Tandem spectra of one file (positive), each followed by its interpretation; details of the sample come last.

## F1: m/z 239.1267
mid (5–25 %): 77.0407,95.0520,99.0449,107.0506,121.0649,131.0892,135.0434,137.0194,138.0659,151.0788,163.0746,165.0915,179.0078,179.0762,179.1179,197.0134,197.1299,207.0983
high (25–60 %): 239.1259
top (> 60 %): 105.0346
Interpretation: C13H19O4+; most likely C13H18O4 as [M+H]+. No structure assigned. Class: Benzene and substituted derivatives. A better scan would help confirm this. Confidence 0.91. RT 2.9 min.
Peak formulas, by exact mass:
- m/z 77.0407 C6H5+ (loss of C7H14O4)
- m/z 99.0449 C5H7O2+ (loss of C8H12O2)
- m/z 105.0346 C7H5O+ (loss of C6H14O3)
- m/z 107.0506 C7H7O+ (loss of C6H12O3)
- m/z 121.0649 C8H9O+ (loss of C5H10O3)
- m/z 135.0434 C8H7O2+ (loss of C5H12O2)
- m/z 163.0746 C10H11O2+ (loss of C3H8O2)
- m/z 165.0915 C10H13O2+ (loss of C3H6O2)
- m/z 239.1259 precursor
Possible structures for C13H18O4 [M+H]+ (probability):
- 1-(2-hydroxypropoxy)propan-2-yl benzoate, CC(O)COCC(C)OC(=O)c1ccccc1: 0.11
- 3-(3-hydroxypropoxy)propyl benzoate, O=C(OCCCOCCCO)c1ccccc1: 0.08
- 2-(2-hydroxypropoxy)propyl benzoate, CC(O)COC(C)COC(=O)c1ccccc1: 0.07
- 1-(1-hydroxypropan-2-yloxy)propan-2-yl benzoate, CC(CO)OCC(C)OC(=O)c1ccccc1: 0.05
- 2-(1-hydroxypropan-2-yloxy)propyl benzoate, CC(CO)OC(C)COC(=O)c1ccccc1: 0.04
- other: 0.65

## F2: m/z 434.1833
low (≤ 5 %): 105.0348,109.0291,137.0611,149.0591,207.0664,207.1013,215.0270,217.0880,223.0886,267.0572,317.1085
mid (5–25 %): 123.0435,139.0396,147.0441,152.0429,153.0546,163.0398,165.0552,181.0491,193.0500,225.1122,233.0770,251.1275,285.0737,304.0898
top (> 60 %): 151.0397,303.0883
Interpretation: Ion formula probably C22H28NO8+. Confidence 0.66. RT 2.9 min.
Peak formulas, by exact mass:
- m/z 109.0291 C6H5O2+
- m/z 123.0435 C7H7O2+
- m/z 139.0396 C7H7O3+
- m/z 147.0441 C9H7O2+
- m/z 149.0591 C9H9O2+
- m/z 151.0397 C8H7O3+
- m/z 153.0546 C8H9O3+
- m/z 163.0398 C9H7O3+
- m/z 165.0552 C9H9O3+
- m/z 181.0491 C9H9O4+
- m/z 193.0500 C10H9O4+
- m/z 207.0664 C11H11O4+
- m/z 225.1122 C12H17O4+
- m/z 251.1275 C14H19O4+ (loss of C8H9NO4)
- m/z 285.0737 C16H13O5+ (loss of C6H15NO3)
- m/z 303.0883 C16H15O6+ (loss of C6H13NO2)

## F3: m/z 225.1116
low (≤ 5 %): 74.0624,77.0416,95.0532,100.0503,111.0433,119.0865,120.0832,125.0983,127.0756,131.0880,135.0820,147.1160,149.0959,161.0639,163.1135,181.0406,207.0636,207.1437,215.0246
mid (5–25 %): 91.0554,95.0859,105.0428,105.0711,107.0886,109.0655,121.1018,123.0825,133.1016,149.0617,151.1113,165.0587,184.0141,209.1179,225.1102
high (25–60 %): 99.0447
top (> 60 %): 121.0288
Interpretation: Formula candidates: C12H17O4+ (score 0.58, explains 82%). If right, neutral C12H16O4, [M+H]+. If C12H17O4+: peaks explained: 163.1135 C11H15O+, 151.1113 C10H15O+, 149.0959 C10H13O+, 149.0617 C9H9O2+, 135.0820 C9H11O+, 133.1016 C10H13+, 125.0983 C8H13O+, 123.0825 C8H11O+, 121.1018 C9H13+, 121.0288 C7H5O2+, 109.0655 C7H9O+, 105.0711 C8H9+, 99.0447 C5H7O2+, 95.0859 C7H11+, 91.0554 C7H7+. RT 3.0 min.

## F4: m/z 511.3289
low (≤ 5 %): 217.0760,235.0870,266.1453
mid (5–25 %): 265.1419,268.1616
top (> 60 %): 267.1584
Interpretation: Composition C26H48NaO8+; not identified further. A better scan would help confirm this. Confidence 0.94. RT 3.1 min.

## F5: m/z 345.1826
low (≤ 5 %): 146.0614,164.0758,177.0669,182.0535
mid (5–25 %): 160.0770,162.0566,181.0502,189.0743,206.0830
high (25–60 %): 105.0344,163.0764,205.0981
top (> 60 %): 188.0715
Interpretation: Ion formula probably C19H25N2O4+. Confidence 0.70. RT 3.2 min.
Peak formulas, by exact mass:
- m/z 105.0344 C7H5O+
- m/z 146.0614 C9H8NO+ (loss of C10H17NO3)
- m/z 160.0770 C10H10NO+ (loss of C9H15NO3)
- m/z 162.0566 C9H8NO2+ (loss of C10H17NO2)
- m/z 163.0764 C10H11O2+ (loss of C9H14N2O2)
- m/z 177.0669 C9H9N2O2+ (loss of C10H16O2)
- m/z 181.0502 C9H9O4+ (loss of C10H16N2)
- m/z 188.0715 C11H10NO2+ (loss of C8H15NO2)
- m/z 205.0981 C11H13N2O2+ (loss of C8H12O2)
- m/z 206.0830 C11H12NO3+ (loss of C8H13NO)
Possible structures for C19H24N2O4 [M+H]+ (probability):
- CC(CC(O)c1ccccc1)NCC(O)c1ccc(O)c(C(N)=O)c1 (in silico): 0.14
- other: 0.86

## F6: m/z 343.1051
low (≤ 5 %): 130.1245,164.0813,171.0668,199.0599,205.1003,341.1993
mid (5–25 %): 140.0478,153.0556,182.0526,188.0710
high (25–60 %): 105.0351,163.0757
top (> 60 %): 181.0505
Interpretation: [M+H-H2O]+ of C15H20O10; a weak lead is COc1cc(C(=O)OCC2OC(O)C(O)C(O)C2O)cc(OC)c1O or something close to it. Confidence 0.51. RT 3.3 min.
Peak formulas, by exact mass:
- m/z 105.0351 C7H5O+
- m/z 153.0556 C8H9O3+ (loss of C7H10O6)
- m/z 163.0757 C10H11O2+ (loss of C5H8O7)
- m/z 181.0505 C9H9O4+ (loss of C6H10O5)
Possible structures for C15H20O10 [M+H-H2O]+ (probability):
- COc1cc(C(=O)OCC2OC(O)C(O)C(O)C2O)cc(OC)c1O: 0.30
- Benzoic acid + 1O, 2MeO, O-Hex, COc1cc(C(=O)OC2OC(CO)C(O)C(O)C2O)cc(OC)c1O: 0.08
- COc1cc(C(=O)OC2C(O)OC(CO)C(O)C2O)cc(OC)c1O: 0.05
- COc1cc(C(=O)OC2C(O)C(O)OC(CO)C2O)cc(OC)c1O (in silico): 0.04
- other: 0.53

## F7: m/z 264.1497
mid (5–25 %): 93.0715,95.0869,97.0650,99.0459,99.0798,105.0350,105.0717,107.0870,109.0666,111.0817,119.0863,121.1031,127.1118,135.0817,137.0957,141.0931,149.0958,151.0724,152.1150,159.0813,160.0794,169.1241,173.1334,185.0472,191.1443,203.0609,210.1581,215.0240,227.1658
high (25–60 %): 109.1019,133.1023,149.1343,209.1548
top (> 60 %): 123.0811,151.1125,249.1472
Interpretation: Low-mass fragments fit 141.0931 C8H13O2+, 121.1031 C9H13+, 107.0870 C8H11+, 95.0869 C7H11+, 93.0715 C7H9+. RT 3.4 min.

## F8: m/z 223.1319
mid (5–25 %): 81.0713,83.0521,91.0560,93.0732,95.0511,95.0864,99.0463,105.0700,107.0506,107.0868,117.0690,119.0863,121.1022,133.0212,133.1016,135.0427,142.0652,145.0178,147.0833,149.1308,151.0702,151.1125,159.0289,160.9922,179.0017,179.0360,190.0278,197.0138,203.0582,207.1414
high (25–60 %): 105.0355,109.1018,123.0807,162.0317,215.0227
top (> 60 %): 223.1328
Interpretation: Ion formula probably C13H19O3+. Confidence 0.58. RT 3.4 min.
Peak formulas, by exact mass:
- m/z 81.0713 C6H9+ (loss of C7H10O3)
- m/z 91.0560 C7H7+ (loss of C6H12O3)
- m/z 95.0511 C6H7O+ (loss of C7H12O2)
- m/z 95.0864 C7H11+ (loss of C6H8O3)
- m/z 105.0355 C7H5O+ (loss of C6H14O2)
- m/z 105.0700 C8H9+ (loss of C5H10O3)
- m/z 107.0506 C7H7O+ (loss of C6H12O2)
- m/z 107.0868 C8H11+ (loss of C5H8O3)
- m/z 109.1018 C8H13+ (loss of C5H6O3)
- m/z 117.0690 C9H9+ (loss of C4H10O3)
- m/z 119.0863 C9H11+ (loss of C4H8O3)
- m/z 121.1022 C9H13+ (loss of C4H6O3)
- m/z 123.0807 C8H11O+ (loss of C5H8O2)
- m/z 133.1016 C10H13+ (loss of C3H6O3)
- m/z 135.0427 C8H7O2+ (loss of C5H12O)
- m/z 151.1125 C10H15O+ (loss of C3H4O2)
- m/z 223.1328 precursor

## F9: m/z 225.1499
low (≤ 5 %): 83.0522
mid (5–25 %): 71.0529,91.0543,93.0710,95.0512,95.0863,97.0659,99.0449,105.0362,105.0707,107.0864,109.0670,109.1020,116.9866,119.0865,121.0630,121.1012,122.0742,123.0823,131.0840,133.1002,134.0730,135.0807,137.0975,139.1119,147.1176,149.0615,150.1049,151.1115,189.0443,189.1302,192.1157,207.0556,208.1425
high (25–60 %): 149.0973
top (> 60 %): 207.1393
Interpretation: Composition C13H21O3+; not identified further. A better scan would help confirm this. Confidence 0.98. RT 3.6 min.
Peak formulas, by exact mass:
- m/z 91.0543 C7H7+ (loss of C6H14O3)
- m/z 93.0710 C7H9+ (loss of C6H12O3)
- m/z 95.0512 C6H7O+ (loss of C7H14O2)
- m/z 95.0863 C7H11+ (loss of C6H10O3)
- m/z 97.0659 C6H9O+ (loss of C7H12O2)
- m/z 99.0449 C5H7O2+ (loss of C8H14O)
- m/z 105.0707 C8H9+ (loss of C5H12O3)
- m/z 107.0864 C8H11+ (loss of C5H10O3)
- m/z 109.0670 C7H9O+ (loss of C6H12O2)
- m/z 109.1020 C8H13+ (loss of C5H8O3)
- m/z 119.0865 C9H11+ (loss of C4H10O3)
- m/z 121.1012 C9H13+ (loss of C4H8O3)
- m/z 123.0823 C8H11O+ (loss of C5H10O2)
- m/z 131.0840 C10H11+ (loss of C3H10O3)
- m/z 133.1002 C10H13+ (loss of C3H8O3)
- m/z 135.0807 C9H11O+ (loss of C4H10O2)
- m/z 137.0975 C9H13O+ (loss of C4H8O2)
- m/z 139.1119 C9H15O+ (loss of C4H6O2)
- m/z 147.1176 C11H15+ (loss of C2H6O3)
- m/z 149.0973 C10H13O+ (loss of C3H8O2)
- m/z 151.1115 C10H15O+ (loss of C3H6O2)
- m/z 189.1302 C13H17O+ (loss of 2 H2O)
- m/z 207.1393 C13H19O2+ (loss of H2O)

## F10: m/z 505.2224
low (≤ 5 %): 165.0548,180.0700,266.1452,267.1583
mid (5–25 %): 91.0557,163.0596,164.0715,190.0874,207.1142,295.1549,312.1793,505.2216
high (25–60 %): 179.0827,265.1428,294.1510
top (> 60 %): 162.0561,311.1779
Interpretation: C25H33N2O9+; most likely C25H32N2O9 as [M+H]+. No structure assigned. A better scan would help confirm this. Confidence 0.74. RT 3.6 min.
Peak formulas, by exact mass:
- m/z 91.0557 C7H7+
- m/z 162.0561 C9H8NO2+
- m/z 164.0715 C9H10NO2+
- m/z 179.0827 C9H11N2O2+
- m/z 190.0874 C11H12NO2+
- m/z 207.1142 C11H15N2O2+
- m/z 294.1510 C19H20NO2+
- m/z 505.2216 precursor
Possible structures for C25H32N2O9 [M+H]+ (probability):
- CC(CCc1ccccc1)NCC(OC1OC(C(=O)O)C(O)C(O)C1O)c1ccc(O)c(C(N)=O)c1: 0.38
- other: 0.62

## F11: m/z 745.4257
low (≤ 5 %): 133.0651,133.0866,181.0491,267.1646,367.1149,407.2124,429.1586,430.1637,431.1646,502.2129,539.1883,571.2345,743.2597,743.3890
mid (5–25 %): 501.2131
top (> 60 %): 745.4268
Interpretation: Tentatively HO-PEG16-OH, OCCOCCOCCOCCOCCOCCOCCOCCOCCOCCOCCOCCOCCOCCOCCOCCO (C32H66O17, [M+Na]+). This ion alone may not settle the call. Confidence 0.70. RT 3.6 min.
Peak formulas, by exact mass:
- m/z 133.0651 C9H9O+
- m/z 133.0866 C6H13O3+
- m/z 407.2124 C22H31O7+
- m/z 429.1586 C14H30NaO13+
- m/z 501.2131 C18H38NaO14+
- m/z 745.4268 precursor

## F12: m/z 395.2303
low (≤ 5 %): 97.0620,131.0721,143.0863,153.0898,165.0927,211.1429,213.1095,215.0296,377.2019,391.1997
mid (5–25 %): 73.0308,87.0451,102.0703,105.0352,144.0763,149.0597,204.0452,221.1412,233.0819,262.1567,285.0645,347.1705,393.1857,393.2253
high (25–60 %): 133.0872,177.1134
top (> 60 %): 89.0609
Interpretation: Low-mass fragments fit 89.0609 C4H9O2+, 87.0451 C4H7O2+. RT 3.7 min.

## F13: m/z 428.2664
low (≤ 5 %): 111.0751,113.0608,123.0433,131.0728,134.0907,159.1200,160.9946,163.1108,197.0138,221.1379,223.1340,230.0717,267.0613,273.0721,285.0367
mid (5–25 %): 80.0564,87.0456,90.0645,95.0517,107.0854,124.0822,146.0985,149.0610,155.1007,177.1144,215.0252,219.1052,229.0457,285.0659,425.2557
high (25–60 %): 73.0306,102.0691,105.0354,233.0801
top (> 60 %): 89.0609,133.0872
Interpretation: Low-mass fragments fit 89.0609 C4H9O2+, 87.0456 C4H7O2+. RT 3.8 min.

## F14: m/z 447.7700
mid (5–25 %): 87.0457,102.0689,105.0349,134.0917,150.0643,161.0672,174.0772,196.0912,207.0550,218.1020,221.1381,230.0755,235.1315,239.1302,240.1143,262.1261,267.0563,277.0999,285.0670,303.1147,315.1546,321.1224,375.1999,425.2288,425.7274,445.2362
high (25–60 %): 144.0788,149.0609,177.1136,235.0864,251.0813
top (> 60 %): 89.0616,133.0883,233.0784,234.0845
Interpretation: Low-mass fragments fit 89.0616 C4H9O2+, 87.0457 C4H7O2+. RT 3.8 min.

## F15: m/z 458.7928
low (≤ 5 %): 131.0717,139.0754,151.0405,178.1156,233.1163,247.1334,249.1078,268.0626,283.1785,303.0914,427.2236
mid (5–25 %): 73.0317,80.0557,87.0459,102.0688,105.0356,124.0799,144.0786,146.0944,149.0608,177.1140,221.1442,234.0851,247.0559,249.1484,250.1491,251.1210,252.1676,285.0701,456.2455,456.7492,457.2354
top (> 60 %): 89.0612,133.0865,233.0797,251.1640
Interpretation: Low-mass fragments fit 89.0612 C4H9O2+, 87.0459 C4H7O2+. RT 3.8 min.

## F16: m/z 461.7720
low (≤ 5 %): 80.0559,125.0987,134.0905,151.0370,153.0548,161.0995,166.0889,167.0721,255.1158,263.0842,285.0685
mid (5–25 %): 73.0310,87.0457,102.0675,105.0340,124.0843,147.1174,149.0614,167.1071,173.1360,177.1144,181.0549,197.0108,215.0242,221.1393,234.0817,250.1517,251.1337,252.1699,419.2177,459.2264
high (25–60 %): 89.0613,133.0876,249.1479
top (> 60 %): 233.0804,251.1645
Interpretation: Low-mass fragments fit 89.0613 C4H9O2+, 87.0457 C4H7O2+. RT 3.8 min.

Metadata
Organism or sample type: Homo sapiens
Instrument: maXis
Preparation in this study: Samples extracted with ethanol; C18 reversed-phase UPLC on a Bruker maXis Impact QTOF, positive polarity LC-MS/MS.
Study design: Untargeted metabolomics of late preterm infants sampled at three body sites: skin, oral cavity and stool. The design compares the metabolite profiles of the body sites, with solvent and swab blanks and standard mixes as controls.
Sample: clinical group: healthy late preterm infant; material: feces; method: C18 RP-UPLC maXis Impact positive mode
